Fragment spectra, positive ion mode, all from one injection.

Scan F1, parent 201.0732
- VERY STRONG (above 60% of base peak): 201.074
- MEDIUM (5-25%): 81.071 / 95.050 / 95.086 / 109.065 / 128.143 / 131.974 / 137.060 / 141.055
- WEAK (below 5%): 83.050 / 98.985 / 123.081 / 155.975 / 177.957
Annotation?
Ion formula probably C7H14NaO5+. This scan alone may not settle the call. Retention 0.8 min.

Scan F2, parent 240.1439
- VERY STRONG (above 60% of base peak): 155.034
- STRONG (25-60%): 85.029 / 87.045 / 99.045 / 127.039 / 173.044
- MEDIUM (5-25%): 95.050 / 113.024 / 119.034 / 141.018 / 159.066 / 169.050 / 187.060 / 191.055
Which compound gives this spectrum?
Ion formula probably C9H22NO6+. This spectrum alone may not be enough to confirm it. Retention 0.8 min.
Structure candidates for C9H18O6 [M+NH4]+, most likely first: 2-(hydroxymethyl)-6-propan-2-yloxyoxane-3,4,5-triol, CC(C)OC1OC(CO)C(O)C(O)C1O 0.24; 2-(hydroxymethyl)-6-propoxyoxane-3,4,5-triol, CCCOC1OC(CO)C(O)C(O)C1O 0.14; other 0.62
Annotated peaks: 85.029 = C4H5O2+; 87.045 = C4H7O2+; 95.050 = C6H7O+; 99.045 = C5H7O2+; 113.024 = C5H5O3+; 119.034 = C4H7O4+; 127.039 = C6H7O3+; 159.066 = C7H11O4+ loss of C2H11NO2

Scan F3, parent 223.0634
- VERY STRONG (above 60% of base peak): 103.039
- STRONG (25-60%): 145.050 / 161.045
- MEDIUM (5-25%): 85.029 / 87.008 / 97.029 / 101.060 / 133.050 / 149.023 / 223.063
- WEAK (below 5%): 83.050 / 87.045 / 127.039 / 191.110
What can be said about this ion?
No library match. No formula scored well. Small ions: 161.045 C6H9O5+, 145.050 C6H9O4+, 133.050 C5H9O4+, 103.039 C4H7O3+, 101.060 C5H9O2+, 87.008 C3H3O3+, 85.029 C4H5O2+. Retention 0.8 min.

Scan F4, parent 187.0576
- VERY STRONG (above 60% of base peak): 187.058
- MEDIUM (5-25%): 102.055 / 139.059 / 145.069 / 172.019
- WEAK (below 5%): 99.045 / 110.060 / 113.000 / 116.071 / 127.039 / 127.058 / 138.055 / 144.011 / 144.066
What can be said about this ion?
The ion is C6H12NaO5+. Retention 0.8 min.

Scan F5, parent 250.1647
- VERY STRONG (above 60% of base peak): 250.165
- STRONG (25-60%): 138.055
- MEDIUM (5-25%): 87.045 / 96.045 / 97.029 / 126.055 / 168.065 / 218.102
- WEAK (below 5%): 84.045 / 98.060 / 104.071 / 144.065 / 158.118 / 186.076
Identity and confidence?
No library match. No formula scored well. Small ions: 158.118 C8H16NO2+, 104.071 C4H10NO2+, 87.045 C4H7O2+. Retention 0.9 min.

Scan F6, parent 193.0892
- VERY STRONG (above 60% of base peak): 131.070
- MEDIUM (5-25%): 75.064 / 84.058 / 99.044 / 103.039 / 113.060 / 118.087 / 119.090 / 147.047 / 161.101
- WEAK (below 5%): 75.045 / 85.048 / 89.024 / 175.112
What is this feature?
Likely formula C8H17O3S ([M]+, ion C8H17O3S+). Retention 0.9 min.
Structure candidates for C8H17O3S [M]+, most likely first: COC(=O)CC(O)CC[S+](C)C (in silico) 0.14; other 0.86
Annotated peaks: 99.044 = C5H7O2+ loss of C3H10OS; 103.039 = C4H7O3+ loss of C4H10S; 113.060 = C6H9O2+ loss of C2H8OS; 119.090 = C6H15S+ loss of C2H2O3; 131.070 = C6H11O3+ loss of C2H6S; 147.047 = C6H11O2S+ loss of C2H6O

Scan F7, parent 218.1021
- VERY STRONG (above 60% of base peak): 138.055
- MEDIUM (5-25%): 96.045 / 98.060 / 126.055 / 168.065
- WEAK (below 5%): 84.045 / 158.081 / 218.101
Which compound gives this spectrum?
Tentatively COC1C(CO)OC(O)C(NC(C)=O)C1O or a related isomer (C9H17NO6, [M+H-H2O]+). Likely class: Organooxygen compounds. Retention 0.9 min.
Structure candidates for C9H17NO6 [M+H-H2O]+, most likely first: COC1C(CO)OC(O)C(NC(C)=O)C1O 0.16; COC1C(O)C(CO)OC(O)C1NC(C)=O 0.16; COCC1OC(O)C(NC(C)=O)C(O)C1O 0.09; Methyl 2-acetamido-2-deoxy-glucopyranoside, COC1OC(CO)C(O)C(O)C1NC(C)=O 0.07; other 0.52
Annotated peaks: 96.045 = C5H6NO+; 98.060 = C5H8NO+; 126.055 = C6H8NO2+ loss of C3H8O3; 138.055 = C7H8NO2+ loss of C2H8O3; 168.065 = C8H10NO3+ loss of CH6O2; 218.101 = C9H16NO5+ (precursor)

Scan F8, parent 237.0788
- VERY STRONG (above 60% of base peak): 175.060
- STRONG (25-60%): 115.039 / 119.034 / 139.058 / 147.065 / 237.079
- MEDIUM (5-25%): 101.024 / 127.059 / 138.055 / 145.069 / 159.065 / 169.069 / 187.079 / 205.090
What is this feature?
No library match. No formula scored well. Small ions: 159.065 C7H11O4+, 119.034 C4H7O4+, 115.039 C5H7O3+, 101.024 C4H5O3+. Retention 0.9 min.

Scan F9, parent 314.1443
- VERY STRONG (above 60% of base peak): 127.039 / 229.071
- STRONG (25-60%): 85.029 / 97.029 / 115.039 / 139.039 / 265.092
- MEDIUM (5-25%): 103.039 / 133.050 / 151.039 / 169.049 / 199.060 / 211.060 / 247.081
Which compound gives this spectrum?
Tentatively COC(=O)C1(OC)CC(O)C(O)C(C(O)C(O)CO)O1 or a related isomer (C11H20O9, [M+NH4]+). Likely class: Organooxygen compounds. Retention 1.0 min.
Structure candidates for C11H20O9 [M+NH4]+, most likely first: COC(=O)C1(OC)CC(O)C(O)C(C(O)C(O)CO)O1 0.20; other 0.80
Annotated peaks: 85.029 = C4H5O2+; 97.029 = C5H5O2+; 103.039 = C4H7O3+; 115.039 = C5H7O3+; 127.039 = C6H7O3+; 133.050 = C5H9O4+; 139.039 = C7H7O3+; 151.039 = C8H7O3+; 169.049 = C8H9O4+; 199.060 = C9H11O5+; 211.060 = C10H11O5+; 229.071 = C10H13O6+ loss of CH11NO3; 247.081 = C10H15O7+ loss of CH9NO2; 265.092 = C10H17O8+ loss of CH7NO

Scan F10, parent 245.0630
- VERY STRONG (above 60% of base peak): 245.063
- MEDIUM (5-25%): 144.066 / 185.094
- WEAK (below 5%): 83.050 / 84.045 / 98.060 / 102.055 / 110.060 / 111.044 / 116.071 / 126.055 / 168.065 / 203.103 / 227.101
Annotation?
The ion is C8H14NaO7+. This ion alone may not settle the call. Retention 1.0 min.

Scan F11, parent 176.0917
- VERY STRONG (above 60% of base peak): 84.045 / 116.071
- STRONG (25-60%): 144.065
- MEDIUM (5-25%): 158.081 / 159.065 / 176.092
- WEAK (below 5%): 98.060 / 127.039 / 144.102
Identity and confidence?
[M+H]+ of C7H13NO4; best candidate, uncertain: dimethyl 2-aminopentanedioate, COC(=O)CCC(N)C(=O)OC. Likely class: Carboxylic acids and derivatives. Retention 1.0 min.
Structure candidates for C7H13NO4 [M+H]+, most likely first: dimethyl 2-aminopentanedioate, COC(=O)CCC(N)C(=O)OC 0.70; other 0.30
Annotated peaks: 84.045 = C4H6NO+ loss of C3H8O3; 98.060 = C5H8NO+ loss of C2H6O3; 116.071 = C5H10NO2+ loss of C2H4O2; 144.065 = C6H10NO3+ loss of CH4O; 158.081 = C7H12NO3+ loss of H2O; 159.065 = C7H11O4+ loss of NH3; 176.092 = C7H14NO4+ (precursor)

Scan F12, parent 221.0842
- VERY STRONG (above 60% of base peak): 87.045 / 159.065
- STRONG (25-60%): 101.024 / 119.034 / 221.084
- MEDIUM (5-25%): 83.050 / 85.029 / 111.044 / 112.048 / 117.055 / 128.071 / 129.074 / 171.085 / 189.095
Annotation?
Likely formula C9H17O4S ([M]+, ion C9H17O4S+). Retention 1.0 min.
Structure candidates for C9H17O4S [M]+, most likely first: COC(=O)CC(=O)OCCC[S+](C)C (in silico) 0.12; other 0.88
Annotated peaks: 83.050 = C5H7O+; 85.029 = C4H5O2+; 87.045 = C4H7O2+; 101.024 = C4H5O3+; 111.044 = C6H7O2+; 117.055 = C5H9O3+; 119.034 = C4H7O4+; 129.074 = C7H13S+ loss of C2H4O4; 159.065 = C7H11O4+ loss of C2H6S; 221.084 = C9H17O4S+ (precursor)

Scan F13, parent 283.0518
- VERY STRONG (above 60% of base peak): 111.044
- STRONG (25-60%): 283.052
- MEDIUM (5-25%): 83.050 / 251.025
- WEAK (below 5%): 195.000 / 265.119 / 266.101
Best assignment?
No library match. Formula candidates: C17H12ClO2+, score 0.61; C16H12O3P+, score 0.14. Assuming C17H12ClO2+: main product ions: 111.044 C6H7O2+, 83.050 C5H7O+. Retention 1.1 min.

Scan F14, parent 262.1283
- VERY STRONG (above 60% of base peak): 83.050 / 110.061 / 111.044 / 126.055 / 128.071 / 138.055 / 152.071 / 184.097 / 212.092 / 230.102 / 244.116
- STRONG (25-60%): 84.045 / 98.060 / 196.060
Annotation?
Likely formula C11H19NO6 ([M+H]+, ion C11H20NO6+). Retention 1.1 min.
Annotated peaks: 83.050 = C5H7O+; 84.045 = C4H6NO+; 98.060 = C5H8NO+; 110.061 = C6H8NO+; 111.044 = C6H7O2+; 126.055 = C6H8NO2+; 128.071 = C6H10NO2+; 138.055 = C7H8NO2+; 152.071 = C8H10NO2+; 184.097 = C9H14NO3+ loss of C2H6O3; 196.060 = C9H10NO4+ loss of C2H10O2; 212.092 = C10H14NO4+ loss of CH6O2; 230.102 = C10H16NO5+ loss of CH4O

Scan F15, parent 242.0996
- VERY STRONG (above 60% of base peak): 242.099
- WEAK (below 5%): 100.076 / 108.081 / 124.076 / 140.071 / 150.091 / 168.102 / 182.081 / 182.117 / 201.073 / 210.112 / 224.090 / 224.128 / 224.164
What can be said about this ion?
Ion formula probably C9H17NNaO5+. This scan alone may not settle the call. Retention 1.2 min.
Annotated peaks: 100.076 = C5H10NO+; 108.081 = C7H10N+; 124.076 = C7H10NO+; 140.071 = C7H10NO2+; 150.091 = C9H12NO+ loss of H5NaO4; 168.102 = C9H14NO2+ loss of H3NaO3; 182.081 = C9H12NO3+ loss of H5NaO2; 201.073 = C7H14NaO5+ loss of C2H3N; 224.090 = C9H15NNaO4+ loss of H2O; 242.099 = C9H17NNaO5+ (precursor)

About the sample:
Source given for the study: environmental samples
Instrument: Q Exactive
Run details: material: seawater dissolved organic matter; extract: solid-phase extraction, PPL cartridge; setting: California Current Ecosystem, open ocean
Title: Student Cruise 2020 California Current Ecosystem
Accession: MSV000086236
